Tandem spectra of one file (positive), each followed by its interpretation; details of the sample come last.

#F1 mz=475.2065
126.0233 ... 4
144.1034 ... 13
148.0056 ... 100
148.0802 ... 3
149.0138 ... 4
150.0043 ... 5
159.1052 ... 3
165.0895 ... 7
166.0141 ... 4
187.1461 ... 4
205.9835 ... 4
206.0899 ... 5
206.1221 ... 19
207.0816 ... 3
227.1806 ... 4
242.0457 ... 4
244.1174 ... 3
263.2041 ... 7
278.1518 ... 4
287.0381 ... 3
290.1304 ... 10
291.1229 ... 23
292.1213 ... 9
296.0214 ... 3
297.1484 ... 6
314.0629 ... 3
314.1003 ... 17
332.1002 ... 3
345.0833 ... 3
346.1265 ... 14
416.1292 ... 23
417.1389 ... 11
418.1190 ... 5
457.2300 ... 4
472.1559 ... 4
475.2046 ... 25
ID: Ion C19H36N2NaO8S+, likely [M+Na]+ of C19H36N2O8S; structure open. Class: Fatty Acyls. A better scan would help confirm this. It comes off at 175 s.
Candidates for C19H36N2O8S [M+Na]+, with the chance of each: 0.16 C[N+](C)(C)CC(CC(=O)[O-])OC(=O)CCCCCCCCC(=O)NCCS(=O)(=O)O (in silico); 0.84 other

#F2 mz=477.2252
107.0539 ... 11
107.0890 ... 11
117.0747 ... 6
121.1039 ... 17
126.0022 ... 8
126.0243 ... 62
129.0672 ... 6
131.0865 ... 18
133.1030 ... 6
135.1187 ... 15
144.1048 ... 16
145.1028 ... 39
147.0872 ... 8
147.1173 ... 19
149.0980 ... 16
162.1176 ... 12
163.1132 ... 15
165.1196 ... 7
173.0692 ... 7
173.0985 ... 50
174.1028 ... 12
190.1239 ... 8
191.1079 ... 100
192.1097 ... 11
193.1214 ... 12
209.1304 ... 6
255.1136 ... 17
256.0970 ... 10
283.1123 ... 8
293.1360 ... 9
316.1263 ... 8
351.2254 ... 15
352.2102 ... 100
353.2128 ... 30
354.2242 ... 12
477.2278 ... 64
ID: Small ions: 163.1132 C11H15O+, 147.1173 C11H15+, 131.0865 C10H11+. Formula: undetermined. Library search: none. It comes off at 191 s.

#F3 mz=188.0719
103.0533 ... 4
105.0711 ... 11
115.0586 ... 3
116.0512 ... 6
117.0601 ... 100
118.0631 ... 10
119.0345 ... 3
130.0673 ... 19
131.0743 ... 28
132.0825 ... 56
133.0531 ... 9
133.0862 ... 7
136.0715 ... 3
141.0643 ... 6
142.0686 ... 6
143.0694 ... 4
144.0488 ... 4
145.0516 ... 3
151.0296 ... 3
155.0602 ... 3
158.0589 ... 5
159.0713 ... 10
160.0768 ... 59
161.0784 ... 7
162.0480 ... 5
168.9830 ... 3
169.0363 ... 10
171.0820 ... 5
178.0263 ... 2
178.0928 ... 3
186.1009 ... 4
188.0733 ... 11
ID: Precursor loses CO to 160.0768. Small ions: 105.0711 C8H9+. Formula: undetermined. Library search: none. It comes off at 194 s.

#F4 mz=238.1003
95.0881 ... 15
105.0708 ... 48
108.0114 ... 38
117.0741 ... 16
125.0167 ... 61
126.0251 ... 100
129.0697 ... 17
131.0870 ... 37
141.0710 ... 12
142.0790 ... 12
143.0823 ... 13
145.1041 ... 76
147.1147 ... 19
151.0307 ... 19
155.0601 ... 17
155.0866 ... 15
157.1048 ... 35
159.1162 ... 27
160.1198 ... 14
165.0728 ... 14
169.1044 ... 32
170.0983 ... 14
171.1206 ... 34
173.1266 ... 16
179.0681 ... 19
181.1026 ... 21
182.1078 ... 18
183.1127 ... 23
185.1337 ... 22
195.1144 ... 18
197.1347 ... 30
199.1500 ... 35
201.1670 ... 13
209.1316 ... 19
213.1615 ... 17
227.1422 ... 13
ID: Small ions: 155.0866 C12H11+, 141.0710 C11H9+, 131.0870 C10H11+, 129.0697 C10H9+, 105.0708 C8H9+. Formula: undetermined. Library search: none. It comes off at 229 s.

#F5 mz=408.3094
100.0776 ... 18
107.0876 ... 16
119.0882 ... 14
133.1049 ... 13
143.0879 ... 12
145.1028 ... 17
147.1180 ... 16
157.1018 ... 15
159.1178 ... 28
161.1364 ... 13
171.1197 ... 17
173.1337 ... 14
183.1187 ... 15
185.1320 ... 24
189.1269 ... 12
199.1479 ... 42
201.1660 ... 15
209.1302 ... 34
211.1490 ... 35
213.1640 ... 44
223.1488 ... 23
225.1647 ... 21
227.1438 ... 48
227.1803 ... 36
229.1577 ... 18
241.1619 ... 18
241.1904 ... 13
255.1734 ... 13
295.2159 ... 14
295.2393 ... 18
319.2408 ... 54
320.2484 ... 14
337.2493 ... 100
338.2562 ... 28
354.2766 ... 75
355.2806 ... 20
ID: Best ion formula, uncertain: C24H42NO4+. Another ion of the same compound would help confirm this. It comes off at 241 s.

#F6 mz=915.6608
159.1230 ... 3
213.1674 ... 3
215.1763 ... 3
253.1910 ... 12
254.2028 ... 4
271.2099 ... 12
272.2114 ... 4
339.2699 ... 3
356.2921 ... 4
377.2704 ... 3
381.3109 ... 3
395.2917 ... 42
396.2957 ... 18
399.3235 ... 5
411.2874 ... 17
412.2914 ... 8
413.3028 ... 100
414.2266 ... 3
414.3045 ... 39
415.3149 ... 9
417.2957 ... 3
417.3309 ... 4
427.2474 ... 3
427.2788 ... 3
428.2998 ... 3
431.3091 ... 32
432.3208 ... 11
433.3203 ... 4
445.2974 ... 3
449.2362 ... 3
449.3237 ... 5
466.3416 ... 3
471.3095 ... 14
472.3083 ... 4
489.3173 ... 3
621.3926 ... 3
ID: Best ion formula, uncertain: C54H91O11+. Another ion of the same compound would help confirm this. It comes off at 309 s.

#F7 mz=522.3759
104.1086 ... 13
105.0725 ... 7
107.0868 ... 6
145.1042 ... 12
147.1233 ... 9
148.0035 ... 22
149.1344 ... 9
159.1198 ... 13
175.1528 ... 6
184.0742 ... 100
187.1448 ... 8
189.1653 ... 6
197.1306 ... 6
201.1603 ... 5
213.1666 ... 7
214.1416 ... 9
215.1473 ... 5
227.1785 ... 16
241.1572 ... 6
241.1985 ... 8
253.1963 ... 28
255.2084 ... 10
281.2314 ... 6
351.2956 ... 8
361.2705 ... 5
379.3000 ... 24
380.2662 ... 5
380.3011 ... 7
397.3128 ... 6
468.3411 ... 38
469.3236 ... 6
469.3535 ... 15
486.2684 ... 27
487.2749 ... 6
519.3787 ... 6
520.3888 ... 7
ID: Small ions: 147.1233 C5H15N4O+, 107.0868 C8H11+. Formula: undetermined. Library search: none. It comes off at 322 s.

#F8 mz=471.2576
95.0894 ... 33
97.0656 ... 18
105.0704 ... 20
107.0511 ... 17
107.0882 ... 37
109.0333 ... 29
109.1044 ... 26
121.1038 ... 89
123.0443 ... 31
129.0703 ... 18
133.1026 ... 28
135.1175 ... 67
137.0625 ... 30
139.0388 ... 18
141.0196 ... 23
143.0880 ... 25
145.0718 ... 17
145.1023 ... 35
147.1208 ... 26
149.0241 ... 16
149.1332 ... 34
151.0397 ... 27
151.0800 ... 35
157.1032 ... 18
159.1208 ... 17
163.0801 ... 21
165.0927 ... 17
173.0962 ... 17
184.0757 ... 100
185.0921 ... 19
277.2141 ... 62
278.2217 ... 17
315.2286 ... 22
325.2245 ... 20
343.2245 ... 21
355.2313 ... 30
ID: Small ions: 149.1332 C11H17+, 145.1023 C11H13+, 141.0196 C6H5O4+, 135.1175 C10H15+, 133.1026 C10H13+. Formula: undetermined. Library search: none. It comes off at 328 s.

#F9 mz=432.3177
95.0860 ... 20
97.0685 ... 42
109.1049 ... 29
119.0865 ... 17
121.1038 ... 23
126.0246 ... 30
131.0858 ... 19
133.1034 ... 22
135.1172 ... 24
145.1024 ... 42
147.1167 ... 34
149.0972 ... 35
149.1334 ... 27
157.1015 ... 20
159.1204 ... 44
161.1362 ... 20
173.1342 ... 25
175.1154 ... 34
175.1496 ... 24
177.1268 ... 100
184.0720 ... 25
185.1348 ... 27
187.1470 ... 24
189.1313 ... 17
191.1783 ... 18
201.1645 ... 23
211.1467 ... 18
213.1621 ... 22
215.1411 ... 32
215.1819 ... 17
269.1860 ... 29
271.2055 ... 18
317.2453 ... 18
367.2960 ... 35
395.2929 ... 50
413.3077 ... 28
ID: Small ions: 149.1334 C11H17+, 149.0972 C10H13O+, 147.1167 C11H15+, 145.1024 C11H13+, 135.1172 C10H15+. Formula: undetermined. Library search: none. It comes off at 366 s.

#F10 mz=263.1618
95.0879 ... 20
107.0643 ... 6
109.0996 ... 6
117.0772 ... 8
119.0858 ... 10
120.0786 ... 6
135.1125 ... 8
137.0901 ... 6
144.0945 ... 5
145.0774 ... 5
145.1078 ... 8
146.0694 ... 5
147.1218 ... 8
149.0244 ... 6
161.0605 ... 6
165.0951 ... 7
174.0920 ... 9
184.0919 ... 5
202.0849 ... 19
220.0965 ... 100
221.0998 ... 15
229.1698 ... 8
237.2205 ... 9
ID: Small ions: 145.1078 C5H13N4O+, 135.1125 C5H15N2O2+. Formula: undetermined. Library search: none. It comes off at 367 s.

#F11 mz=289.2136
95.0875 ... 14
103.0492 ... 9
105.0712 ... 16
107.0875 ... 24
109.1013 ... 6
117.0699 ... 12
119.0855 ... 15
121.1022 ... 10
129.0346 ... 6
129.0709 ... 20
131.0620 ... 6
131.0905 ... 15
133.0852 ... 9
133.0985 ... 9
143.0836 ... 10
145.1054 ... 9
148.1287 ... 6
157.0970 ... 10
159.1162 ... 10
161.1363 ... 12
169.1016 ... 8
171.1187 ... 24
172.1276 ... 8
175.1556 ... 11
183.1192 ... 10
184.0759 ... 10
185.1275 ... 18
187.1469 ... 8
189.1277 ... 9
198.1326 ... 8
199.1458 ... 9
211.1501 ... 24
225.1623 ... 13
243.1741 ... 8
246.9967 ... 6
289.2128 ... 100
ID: Precursor loses C2H6O to 243.1741. Small ions: 121.1022 C9H13+, 109.1013 C8H13+, 103.0492 C3H7N2O2+. Formula: undetermined. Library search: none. It comes off at 372 s.

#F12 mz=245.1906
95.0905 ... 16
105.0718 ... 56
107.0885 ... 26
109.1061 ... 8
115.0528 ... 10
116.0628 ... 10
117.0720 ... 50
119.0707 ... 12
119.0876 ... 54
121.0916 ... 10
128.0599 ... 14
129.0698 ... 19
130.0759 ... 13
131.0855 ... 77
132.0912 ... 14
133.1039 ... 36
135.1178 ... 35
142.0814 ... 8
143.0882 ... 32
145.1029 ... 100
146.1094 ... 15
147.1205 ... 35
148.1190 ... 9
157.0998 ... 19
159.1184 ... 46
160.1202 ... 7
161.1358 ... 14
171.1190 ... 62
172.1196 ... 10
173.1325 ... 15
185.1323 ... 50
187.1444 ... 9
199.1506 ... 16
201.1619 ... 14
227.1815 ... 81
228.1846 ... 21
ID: Precursor loses H2O to 227.1815, C2H6O to 199.1506. Small ions: 173.1325 C13H17+, 159.1184 C12H15+, 135.1178 C10H15+, 131.0855 C10H11+, 129.0698 C10H9+. Formula: undetermined. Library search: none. It comes off at 393 s.

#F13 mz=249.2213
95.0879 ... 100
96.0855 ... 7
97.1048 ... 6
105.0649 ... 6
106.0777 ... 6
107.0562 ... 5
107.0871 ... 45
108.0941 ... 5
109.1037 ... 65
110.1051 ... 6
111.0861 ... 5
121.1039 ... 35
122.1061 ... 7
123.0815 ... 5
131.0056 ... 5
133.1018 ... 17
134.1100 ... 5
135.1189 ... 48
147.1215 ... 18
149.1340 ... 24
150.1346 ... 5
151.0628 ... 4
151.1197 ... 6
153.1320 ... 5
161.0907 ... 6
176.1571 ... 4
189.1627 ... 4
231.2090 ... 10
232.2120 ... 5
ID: Ion C17H29O+, likely [M+H]+ of C17H28O; structure open. Some main peaks are unassigned, so the spectrum may be mixed. It comes off at 425 s.

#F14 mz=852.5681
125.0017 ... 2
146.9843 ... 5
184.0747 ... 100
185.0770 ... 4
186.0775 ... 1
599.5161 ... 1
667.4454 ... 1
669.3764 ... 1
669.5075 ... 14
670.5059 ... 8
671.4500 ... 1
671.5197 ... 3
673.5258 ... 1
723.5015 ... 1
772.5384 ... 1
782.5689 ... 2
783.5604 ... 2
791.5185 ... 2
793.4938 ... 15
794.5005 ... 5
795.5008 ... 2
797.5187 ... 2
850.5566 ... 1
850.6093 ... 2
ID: Precursor loses C3H9N to 793.4938. Best ion formula, uncertain: C45H84NNaO10P+. It comes off at 459 s.

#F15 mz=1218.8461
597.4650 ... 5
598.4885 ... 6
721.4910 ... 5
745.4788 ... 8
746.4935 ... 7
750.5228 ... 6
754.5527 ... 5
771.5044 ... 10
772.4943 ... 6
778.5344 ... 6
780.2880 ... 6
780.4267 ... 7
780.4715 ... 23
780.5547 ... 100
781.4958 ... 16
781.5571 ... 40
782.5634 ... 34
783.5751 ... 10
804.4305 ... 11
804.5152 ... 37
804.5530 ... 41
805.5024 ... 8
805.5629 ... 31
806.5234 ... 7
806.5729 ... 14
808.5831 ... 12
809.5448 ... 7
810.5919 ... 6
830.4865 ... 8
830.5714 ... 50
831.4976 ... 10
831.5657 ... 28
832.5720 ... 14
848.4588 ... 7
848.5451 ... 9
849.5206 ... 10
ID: Ion C62H112N11O13+, likely [M+H]+ of C62H111N11O13; structure open. Class: Peptidomimetics. It comes off at 693 s.
Candidates for C62H111N11O13 [M+H]+, with the chance of each: 0.30 Cyclosporin C, CC=CCC(C)C(O)C1C(=O)NC(C(C)O)C(=O)N(C)CC(=O)N(C)C(CC(C)C)C(=O)NC(C(C)C)C(=O)N(C)C(CC(C)C)C(=O)NC(C)C(=O)NC(C)C(=O)N(C)C(CC(C)C)C(=O)N(C)C(CC(C)C)C(=O)N(C)C(C(C)C)C(=O)N1C; 0.14 [8'-Hydroxy-MeBmt]1-CsA, CCC1NC(=O)C(C(O)C(C)CC=CCO)N(C)C(=O)C(C(C)C)N(C)C(=O)C(CC(C)C)N(C)C(=O)C(CC(C)C)N(C)C(=O)C(C)NC(=O)C(C)NC(=O)C(CC(C)C)N(C)C(=O)C(C(C)C)NC(=O)C(CC(C)C)N(C)C(=O)CN(C)C1=O; 0.06 CC=CCC(C)C(O)C1C(=O)NC(CC)C(=O)N(C)CC(=O)N(C)C(CC(C)C)C(=O)NC(C)(C(C)O)C(=O)N(C)C(CC(C)C)C(=O)NC(C)C(=O)NC(C)C(=O)N(C)C(CC(C)C)C(=O)N(C)C(CC(C)C)C(=O)N(C)C(C(C)C)C(=O)N1C; 0.04 CC=CCC(C)C(O)C1C(=O)NC(CCO)C(=O)N(C)CC(=O)N(C)C(CC(C)C)C(=O)NC(C(C)C)C(=O)N(C)C(CC(C)C)C(=O)NC(C)C(=O)NC(C)C(=O)N(C)C(CC(C)C)C(=O)N(C)C(CC(C)C)C(=O)N(C)C(C(C)C)C(=O)N1C; 0.46 other

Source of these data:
Source given for the study: animalia
Mass spectrometer: maXis
Preparation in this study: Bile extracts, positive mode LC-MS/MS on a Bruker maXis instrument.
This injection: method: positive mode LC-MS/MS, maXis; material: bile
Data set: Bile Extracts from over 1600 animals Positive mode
Keywords: Bile Acids, Animals, Bile Salts
Repository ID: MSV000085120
